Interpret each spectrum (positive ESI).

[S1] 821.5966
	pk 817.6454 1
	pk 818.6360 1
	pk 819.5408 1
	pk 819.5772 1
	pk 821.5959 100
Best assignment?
Ion formula probably C42H86NaO13+. This ion alone may not settle the call. RT 8.2 min.

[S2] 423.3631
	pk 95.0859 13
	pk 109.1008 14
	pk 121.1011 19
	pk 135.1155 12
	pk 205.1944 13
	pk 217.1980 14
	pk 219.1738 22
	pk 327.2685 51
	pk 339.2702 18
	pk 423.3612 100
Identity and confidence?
Ion C30H47O+, likely [M+H]+ of C30H46O; structure open. RT 8.2 min.
Fragment ions: 423.3612: C30H47O+ precursor; 327.2685: C23H35O+ (C7H12 lost); 219.1738: C15H23O+; 205.1944: C15H25+; 121.1011: C9H13+; 109.1008: C8H13+; 95.0859: C7H11+

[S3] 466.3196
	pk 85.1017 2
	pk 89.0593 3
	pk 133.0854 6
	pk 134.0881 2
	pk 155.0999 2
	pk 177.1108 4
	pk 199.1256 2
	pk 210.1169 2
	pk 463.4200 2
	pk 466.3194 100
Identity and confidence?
Fragments with one fitting formula: 89.0593 C4H9O2+, 85.1017 C6H13+. RT 8.2 min.
